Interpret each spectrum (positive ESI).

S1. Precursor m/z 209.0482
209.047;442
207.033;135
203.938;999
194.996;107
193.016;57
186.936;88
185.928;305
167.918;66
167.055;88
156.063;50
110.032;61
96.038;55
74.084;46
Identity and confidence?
Likely inorganic or metal-containing ion. This scan alone may not settle the call. Estimated probability 0.78. Retention 397 s.

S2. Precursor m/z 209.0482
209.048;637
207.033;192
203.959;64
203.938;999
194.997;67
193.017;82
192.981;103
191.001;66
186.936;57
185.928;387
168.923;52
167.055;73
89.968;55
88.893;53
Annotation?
Likely inorganic or metal-containing ion. This scan alone may not settle the call. Estimated probability 0.78. Retention 334 s.

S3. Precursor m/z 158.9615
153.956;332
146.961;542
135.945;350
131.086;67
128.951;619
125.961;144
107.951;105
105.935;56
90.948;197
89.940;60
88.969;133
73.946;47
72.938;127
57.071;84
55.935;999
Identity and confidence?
Likely inorganic or metal-containing ion. Estimated probability 0.80. Retention 326 s.

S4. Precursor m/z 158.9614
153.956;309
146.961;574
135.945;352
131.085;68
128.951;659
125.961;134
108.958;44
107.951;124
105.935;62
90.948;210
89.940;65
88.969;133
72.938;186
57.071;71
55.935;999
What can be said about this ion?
Likely inorganic or metal-containing ion. Estimated probability 0.80. Retention 391 s.

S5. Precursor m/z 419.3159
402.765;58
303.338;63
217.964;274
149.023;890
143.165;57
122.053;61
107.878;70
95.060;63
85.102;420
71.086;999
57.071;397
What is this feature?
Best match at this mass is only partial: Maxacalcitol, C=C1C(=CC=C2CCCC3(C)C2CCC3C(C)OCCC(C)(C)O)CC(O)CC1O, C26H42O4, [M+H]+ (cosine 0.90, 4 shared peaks). Candidate ion formulas, none certain: C26H43O4+ 0.87. Top candidate: [M+H]+ of C26H42O4. Assuming C26H43O4+: assigned ions: 149.023 C8H5O3+, 85.102 C6H13+, 71.086 C5H11+, 57.071 C4H9+. Retention 325 s.

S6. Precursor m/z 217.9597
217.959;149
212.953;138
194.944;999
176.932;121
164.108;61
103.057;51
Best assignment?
Likely inorganic or metal-containing ion. Estimated probability 0.80. Retention 335 s.

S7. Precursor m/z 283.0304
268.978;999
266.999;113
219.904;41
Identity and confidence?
Likely inorganic or metal-containing ion. Estimated probability 0.80. Retention 361 s.

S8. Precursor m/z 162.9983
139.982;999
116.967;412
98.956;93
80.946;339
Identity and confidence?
Likely inorganic or metal-containing ion. Estimated probability 0.80. Retention 342 s.

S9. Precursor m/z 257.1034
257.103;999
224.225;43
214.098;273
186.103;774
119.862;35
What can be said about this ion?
C13H13N4O2+; most likely C13H12N4O2 as [M+H]+. No structure assigned. Class: Pteridines and derivatives. Estimated probability 0.81. Retention 313 s.
Peak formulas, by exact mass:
- 186.103 C11H12N3+ (C2HNO2 lost)
- 214.098 C12H12N3O+ (HNCO lost)
- 257.103 C13H13N4O2+ precursor
Chance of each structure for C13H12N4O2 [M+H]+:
- Lumiflavin, Cc1cc2nc3c(O)nc(=O)nc-3n(C)c2cc1C 18%
- 8,9,10-trimethylbenzo[g]pteridine-2,4-dione, Cc1ccc2nc3c(=O)[nH]c(=O)nc-3n(C)c2c1C 3%
- none of these 79%

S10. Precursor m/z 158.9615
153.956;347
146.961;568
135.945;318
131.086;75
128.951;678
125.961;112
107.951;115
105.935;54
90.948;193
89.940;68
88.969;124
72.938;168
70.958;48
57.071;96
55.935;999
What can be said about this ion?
Likely inorganic or metal-containing ion. Estimated probability 0.80. Retention 348 s.

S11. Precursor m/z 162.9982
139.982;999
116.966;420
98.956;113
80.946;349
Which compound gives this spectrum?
Likely inorganic or metal-containing ion. Estimated probability 0.80. Retention 316 s.

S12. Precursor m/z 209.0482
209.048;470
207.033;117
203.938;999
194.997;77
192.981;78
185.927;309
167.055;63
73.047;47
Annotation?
Likely inorganic or metal-containing ion. Estimated probability 0.80. Retention 366 s.

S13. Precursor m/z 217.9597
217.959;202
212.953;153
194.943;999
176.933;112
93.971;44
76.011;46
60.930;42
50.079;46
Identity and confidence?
Likely inorganic or metal-containing ion. Estimated probability 0.80. Retention 358 s.

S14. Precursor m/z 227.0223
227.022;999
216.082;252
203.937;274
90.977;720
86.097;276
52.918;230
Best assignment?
Likely inorganic or metal-containing ion. Estimated probability 0.65. Retention 367 s.

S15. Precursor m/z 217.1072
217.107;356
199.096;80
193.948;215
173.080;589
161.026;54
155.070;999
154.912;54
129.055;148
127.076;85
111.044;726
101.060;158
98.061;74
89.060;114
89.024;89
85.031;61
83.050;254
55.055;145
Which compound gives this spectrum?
[M+H]+ of C10H16O5; best candidate, uncertain: Lactone G (AA-DEG), O=C1CCCCC(=O)OCCOCCO1. Estimated probability 0.61. Retention 314 s.
Peak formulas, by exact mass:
- 55.055 C4H7+
- 83.050 C5H7O+
- 89.024 C3H5O3+
- 89.060 C4H9O2+
- 101.060 C5H9O2+
- 111.044 C6H7O2+
- 127.076 C7H11O2+ (C3H6O3 lost)
- 129.055 C6H9O3+ (C4H8O2 lost)
- 155.070 C8H11O3+ (C2H6O2 lost)
- 173.080 C8H13O4+ (C2H4O lost)
- 199.096 C10H15O4+ (H2O lost)
- 217.107 C10H17O5+ precursor
Chance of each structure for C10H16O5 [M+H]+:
- Lactone G (AA-DEG), O=C1CCCCC(=O)OCCOCCO1 61%
- none of these 39%

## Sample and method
Species: Oscillatoria acuminata PCC 6304
Mass spectrometer: Q Exactive HF
Preparation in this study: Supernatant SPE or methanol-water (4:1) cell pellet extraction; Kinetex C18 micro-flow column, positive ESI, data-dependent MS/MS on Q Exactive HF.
Material: cell pellet
Method: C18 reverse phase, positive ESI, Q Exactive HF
Extract: methanol-water (4:1)
Project: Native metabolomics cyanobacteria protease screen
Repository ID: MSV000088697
